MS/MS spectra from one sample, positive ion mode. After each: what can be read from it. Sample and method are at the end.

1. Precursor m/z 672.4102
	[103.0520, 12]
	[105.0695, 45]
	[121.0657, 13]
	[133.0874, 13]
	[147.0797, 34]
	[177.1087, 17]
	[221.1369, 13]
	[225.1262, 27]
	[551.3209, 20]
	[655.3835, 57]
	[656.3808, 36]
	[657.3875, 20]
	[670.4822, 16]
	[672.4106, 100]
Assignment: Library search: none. No formula scored well. Precursor loses NH3 to 655.3835. Small ions: 121.0657 C8H9O+, 105.0695 C8H9+. Elutes at 5.8 min.

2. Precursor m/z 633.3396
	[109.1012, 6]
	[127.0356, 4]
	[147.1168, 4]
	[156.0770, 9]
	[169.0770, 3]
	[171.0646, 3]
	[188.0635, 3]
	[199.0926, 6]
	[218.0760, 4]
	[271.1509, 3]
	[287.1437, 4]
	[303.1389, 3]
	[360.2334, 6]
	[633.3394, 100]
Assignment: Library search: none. No formula scored well. Small ions: 147.1168 C11H15+, 109.1012 C8H13+. Elutes at 5.8 min.

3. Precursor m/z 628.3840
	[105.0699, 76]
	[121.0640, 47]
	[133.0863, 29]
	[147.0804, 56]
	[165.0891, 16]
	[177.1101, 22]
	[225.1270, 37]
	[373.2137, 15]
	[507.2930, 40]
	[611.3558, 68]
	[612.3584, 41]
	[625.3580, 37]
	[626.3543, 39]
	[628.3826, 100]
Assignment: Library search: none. No formula scored well. Precursor loses NH3 to 611.3558. Small ions: 133.0863 C6H13O3+, 105.0699 C8H9+. Often a marker: 133.0863 (polyethylene glycol unit); isomers are possible. Elutes at 5.9 min.

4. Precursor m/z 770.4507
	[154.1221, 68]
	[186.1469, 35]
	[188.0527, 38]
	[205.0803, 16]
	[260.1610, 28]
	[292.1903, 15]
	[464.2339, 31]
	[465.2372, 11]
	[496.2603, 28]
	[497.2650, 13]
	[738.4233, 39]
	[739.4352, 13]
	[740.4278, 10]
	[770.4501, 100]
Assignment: Best ion formula, uncertain: C41H64N5O7S+. Elutes at 5.9 min.

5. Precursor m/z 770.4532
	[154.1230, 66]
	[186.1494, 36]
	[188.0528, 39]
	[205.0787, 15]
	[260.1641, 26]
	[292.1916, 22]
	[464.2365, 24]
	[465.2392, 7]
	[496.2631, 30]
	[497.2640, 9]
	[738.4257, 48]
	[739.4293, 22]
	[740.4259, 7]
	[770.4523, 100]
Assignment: Best ion formula, uncertain: C41H64N5O7S+. Elutes at 5.9 min.

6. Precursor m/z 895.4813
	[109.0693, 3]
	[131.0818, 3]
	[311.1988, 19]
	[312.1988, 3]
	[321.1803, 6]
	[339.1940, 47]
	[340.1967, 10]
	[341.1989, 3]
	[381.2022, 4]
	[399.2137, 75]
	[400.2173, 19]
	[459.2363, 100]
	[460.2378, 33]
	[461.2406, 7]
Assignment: Best ion formula, uncertain: C48H72NaO14+. Elutes at 5.9 min.

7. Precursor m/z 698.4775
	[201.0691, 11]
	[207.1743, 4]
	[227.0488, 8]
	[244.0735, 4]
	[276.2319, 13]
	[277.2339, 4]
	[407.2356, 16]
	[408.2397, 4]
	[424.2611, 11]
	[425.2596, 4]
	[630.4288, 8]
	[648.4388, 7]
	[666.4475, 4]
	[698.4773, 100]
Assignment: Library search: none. No formula scored well. Precursor loses CH4O to 666.4475. Elutes at 6.0 min.

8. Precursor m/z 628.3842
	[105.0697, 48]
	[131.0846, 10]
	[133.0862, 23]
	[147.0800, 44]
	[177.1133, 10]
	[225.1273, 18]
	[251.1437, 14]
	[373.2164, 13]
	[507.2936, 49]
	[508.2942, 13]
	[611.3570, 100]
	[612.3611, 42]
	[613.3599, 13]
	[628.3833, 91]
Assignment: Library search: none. Candidate ion formulas, none certain: C36H54NO8+ 0.58. Top candidate: [M+NH4]+ of C36H50O8. Precursor loses NH3 to 611.3570. Small ions: 133.0862 C6H13O3+, 105.0697 C8H9+. Often a marker: 133.0862 (polyethylene glycol unit); isomers are possible. Elutes at 6.0 min.

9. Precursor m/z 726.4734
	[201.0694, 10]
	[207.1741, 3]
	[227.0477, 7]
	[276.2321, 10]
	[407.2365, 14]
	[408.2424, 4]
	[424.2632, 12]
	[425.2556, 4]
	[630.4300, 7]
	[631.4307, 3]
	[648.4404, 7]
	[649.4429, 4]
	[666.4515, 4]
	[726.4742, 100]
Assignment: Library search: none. Candidate ion formulas, none certain: C46H64NO6+ 0.55. Precursor loses C2H4O2 to 666.4515. Elutes at 6.0 min.

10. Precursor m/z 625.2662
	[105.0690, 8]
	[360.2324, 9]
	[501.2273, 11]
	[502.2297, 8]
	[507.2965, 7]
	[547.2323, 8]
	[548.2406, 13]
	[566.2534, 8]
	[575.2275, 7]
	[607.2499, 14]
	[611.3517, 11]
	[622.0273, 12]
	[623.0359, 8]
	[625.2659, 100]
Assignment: Best ion formula, uncertain: C35H37N4O7+. Elutes at 6.1 min.

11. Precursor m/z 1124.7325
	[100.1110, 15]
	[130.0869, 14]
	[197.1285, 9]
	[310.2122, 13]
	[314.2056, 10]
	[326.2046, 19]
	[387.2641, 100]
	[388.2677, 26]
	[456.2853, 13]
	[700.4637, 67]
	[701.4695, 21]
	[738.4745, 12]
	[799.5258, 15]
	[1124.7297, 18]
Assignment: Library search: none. No formula scored well. Small ions: 130.0869 C6H12NO2+, 100.1110 C6H14N+. Elutes at 6.2 min.

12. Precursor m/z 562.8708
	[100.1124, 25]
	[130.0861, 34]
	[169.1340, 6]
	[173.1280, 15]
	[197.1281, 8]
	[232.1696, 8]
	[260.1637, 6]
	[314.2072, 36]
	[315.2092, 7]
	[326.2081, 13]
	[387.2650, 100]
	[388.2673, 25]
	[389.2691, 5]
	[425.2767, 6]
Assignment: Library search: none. No formula scored well. Small ions: 169.1340 C9H17N2O+, 100.1124 C6H14N+. Elutes at 6.2 min.

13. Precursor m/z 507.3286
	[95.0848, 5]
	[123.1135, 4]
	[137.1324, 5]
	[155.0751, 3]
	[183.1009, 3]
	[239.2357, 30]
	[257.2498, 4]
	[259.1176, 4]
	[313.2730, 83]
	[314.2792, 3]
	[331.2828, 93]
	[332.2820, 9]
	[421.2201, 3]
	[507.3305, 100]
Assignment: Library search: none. Candidate ion formulas, none certain: C27H48NaO7+ 0.18; C24H47N2O9+ 0.11. Small ions: 137.1324 C10H17+, 95.0848 C7H11+. Elutes at 6.3 min.

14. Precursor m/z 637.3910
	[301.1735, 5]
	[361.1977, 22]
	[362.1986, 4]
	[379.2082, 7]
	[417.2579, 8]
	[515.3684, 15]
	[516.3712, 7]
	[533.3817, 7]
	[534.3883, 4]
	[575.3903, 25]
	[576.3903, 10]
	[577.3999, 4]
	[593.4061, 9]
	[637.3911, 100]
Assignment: Ion C33H58NaO10+, likely [M+Na]+ of C33H58O10; structure open. Class: Prenol lipids. Elutes at 6.3 min.
Possible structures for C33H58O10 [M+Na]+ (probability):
- Antibiotic X 14889C, CCC(C(=O)C(C)C(O)C(C)C1OC(O)(CC(=O)O)C(C)CC1C)C1OC(C)(C2(O)OC(CC)(C(C)O)CC2C)CC1C: 0.30
- other: 0.70

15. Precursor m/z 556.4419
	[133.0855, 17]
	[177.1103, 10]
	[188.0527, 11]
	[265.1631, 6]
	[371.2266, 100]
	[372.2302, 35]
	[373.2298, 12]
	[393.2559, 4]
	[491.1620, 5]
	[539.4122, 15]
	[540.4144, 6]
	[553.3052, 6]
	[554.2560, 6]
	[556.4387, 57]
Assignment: Best ion formula, uncertain: C28H62NO9+. The call may need more than this one scan. Elutes at 6.3 min.
Possible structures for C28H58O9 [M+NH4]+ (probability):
- Octaethylene glycol monododecyl ether, CCCCCCCCCCCCOCCOCCOCCOCCOCCOCCOCCOCCO: 0.47
- other: 0.53

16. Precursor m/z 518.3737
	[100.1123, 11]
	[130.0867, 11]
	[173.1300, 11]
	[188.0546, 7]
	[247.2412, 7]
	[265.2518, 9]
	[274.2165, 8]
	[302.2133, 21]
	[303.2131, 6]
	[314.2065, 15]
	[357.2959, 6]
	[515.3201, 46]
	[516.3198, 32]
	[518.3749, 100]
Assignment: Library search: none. No formula scored well. Small ions: 130.0867 C6H12NO2+, 100.1123 C6H14N+. Elutes at 6.4 min.

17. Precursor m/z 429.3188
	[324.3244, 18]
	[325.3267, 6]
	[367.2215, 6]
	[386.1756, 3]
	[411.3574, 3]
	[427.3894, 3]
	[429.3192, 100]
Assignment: The ion is C22H46NaO6+. This ion alone may not settle the call. Elutes at 6.5 min.

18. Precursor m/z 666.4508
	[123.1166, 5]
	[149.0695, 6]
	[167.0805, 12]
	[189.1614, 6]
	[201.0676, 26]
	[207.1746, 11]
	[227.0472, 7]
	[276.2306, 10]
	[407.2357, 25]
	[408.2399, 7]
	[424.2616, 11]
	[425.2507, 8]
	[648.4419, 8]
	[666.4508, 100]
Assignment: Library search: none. No formula scored well. Precursor loses H2O to 648.4419. Small ions: 123.1166 C9H15+. Elutes at 6.6 min.

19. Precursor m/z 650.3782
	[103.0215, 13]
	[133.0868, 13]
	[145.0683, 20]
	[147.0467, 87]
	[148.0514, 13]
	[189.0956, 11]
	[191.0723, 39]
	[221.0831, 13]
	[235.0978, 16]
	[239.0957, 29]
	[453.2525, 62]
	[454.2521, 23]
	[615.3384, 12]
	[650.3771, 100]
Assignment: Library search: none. No formula scored well. Precursor loses H2O + NH3 to 615.3384. Small ions: 133.0868 C6H13O3+. Elutes at 6.8 min.

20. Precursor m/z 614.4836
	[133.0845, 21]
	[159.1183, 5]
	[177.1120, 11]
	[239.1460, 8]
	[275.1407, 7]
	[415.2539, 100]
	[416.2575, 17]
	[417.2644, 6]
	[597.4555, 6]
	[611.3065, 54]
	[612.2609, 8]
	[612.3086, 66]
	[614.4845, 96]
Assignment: Best ion formula, uncertain: C31H68NO10+. This scan alone may not settle the call. Elutes at 7.0 min.

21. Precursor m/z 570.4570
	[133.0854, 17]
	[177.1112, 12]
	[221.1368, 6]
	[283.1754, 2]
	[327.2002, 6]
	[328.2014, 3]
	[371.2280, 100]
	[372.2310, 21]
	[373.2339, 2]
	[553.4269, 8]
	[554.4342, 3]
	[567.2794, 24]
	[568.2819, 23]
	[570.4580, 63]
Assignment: Best ion formula, uncertain: C29H64NO9+. Elutes at 7.0 min.
Possible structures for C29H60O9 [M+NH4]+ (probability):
- CCCCCCCCCCCC(C)OCCOCCOCCOCCOCCOCCOCCOCCO: 0.26
- CCCCCCCCCCC(CC)OCCOCCOCCOCCOCCOCCOCCOCCO (in silico): 0.03
- other: 0.71

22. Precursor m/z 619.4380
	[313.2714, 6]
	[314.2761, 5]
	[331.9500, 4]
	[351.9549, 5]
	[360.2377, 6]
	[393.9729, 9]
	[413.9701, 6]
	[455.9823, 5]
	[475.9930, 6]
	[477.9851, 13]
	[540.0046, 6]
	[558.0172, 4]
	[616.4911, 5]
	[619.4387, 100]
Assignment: The ion is C31H64NaO10+. This ion alone may not settle the call. Elutes at 7.0 min.

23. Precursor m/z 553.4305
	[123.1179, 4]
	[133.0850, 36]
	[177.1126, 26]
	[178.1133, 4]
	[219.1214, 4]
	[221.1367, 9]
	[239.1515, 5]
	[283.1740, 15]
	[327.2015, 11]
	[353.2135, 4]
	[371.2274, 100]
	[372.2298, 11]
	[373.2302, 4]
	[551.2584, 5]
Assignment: Best ion formula, uncertain: C29H61O9+. Class: Organooxygen compounds. Elutes at 7.0 min.
Possible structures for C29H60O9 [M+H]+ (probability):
- CCCCCCCCCCCC(C)OCCOCCOCCOCCOCCOCCOCCOCCO: 0.22
- other: 0.78

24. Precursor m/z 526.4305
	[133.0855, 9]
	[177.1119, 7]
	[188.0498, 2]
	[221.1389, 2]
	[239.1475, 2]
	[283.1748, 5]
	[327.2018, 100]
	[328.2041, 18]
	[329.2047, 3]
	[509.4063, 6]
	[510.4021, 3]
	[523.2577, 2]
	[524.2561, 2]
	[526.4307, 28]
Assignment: Ion C27H60NO8+, likely [M+NH4]+ of C27H56O8; structure open. Elutes at 7.0 min.
Possible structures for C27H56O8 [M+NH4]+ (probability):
- CCCCCCCCCCCC(C)OCCOCCOCCOCCOCCOCCOCCO (in silico): 0.07
- CCCCC(CCCC)(CCCC)OCCOCCOCCOCCOCCOCCOCCO: 0.03
- CCCCCCC(CCCCCC)OCCOCCOCCOCCOCCOCCOCCO (in silico): 0.03
- CCCCCCCCCCC(CC)OCCOCCOCCOCCOCCOCCOCCO (in silico): 0.03
- other: 0.84

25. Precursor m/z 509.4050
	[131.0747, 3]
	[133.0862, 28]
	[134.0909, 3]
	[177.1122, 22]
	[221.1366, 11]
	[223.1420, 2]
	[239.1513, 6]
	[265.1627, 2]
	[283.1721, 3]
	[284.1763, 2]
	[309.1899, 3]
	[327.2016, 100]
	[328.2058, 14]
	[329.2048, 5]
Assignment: Best ion formula, uncertain: C27H57O8+. This ion alone may not settle the call. Elutes at 7.1 min.

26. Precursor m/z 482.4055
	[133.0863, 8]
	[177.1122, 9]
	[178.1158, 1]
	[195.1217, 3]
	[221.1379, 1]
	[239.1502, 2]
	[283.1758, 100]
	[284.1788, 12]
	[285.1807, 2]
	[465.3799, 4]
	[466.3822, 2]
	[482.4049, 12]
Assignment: Ion C25H56NO7+, likely [M+NH4]+ of C25H52O7; structure open. Elutes at 7.1 min.
Possible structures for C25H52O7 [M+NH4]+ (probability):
- CCCCCCCCCCCCCOCCOCCOCCOCCOCCOCCO: 0.24
- CCCCCCCCCCCC(C)OCCOCCOCCOCCOCCOCCO (in silico): 0.08
- other: 0.68

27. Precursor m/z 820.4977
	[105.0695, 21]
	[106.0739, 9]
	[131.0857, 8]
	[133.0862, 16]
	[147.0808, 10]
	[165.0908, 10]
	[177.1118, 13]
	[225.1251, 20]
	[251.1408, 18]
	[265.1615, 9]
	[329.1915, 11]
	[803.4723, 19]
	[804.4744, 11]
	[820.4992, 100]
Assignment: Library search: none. No formula scored well. Precursor loses NH3 to 803.4723. Small ions: 133.0862 C6H13O3+, 131.0857 C10H11+, 105.0695 C8H9+. Often a marker: 133.0862 (polyethylene glycol unit); isomers are possible. Elutes at 7.2 min.

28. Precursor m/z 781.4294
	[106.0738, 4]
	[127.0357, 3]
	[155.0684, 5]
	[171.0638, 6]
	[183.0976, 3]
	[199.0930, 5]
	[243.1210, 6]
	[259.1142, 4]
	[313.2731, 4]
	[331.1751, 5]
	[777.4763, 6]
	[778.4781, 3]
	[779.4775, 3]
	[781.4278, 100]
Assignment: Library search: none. No formula scored well. Elutes at 7.2 min.

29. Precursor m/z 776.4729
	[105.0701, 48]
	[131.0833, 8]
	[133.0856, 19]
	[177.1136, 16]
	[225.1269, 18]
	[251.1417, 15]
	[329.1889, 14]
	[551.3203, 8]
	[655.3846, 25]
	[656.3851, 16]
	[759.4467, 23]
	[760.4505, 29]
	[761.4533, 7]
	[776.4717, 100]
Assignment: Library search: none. No formula scored well. Precursor loses NH3 to 759.4467. Small ions: 105.0701 C8H9+. Elutes at 7.2 min.

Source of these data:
Organism or sample type: Cyanobacteria
Mass spectrometer: maXis
Project: Cyanobacteria Plate 32 33 34
Accession: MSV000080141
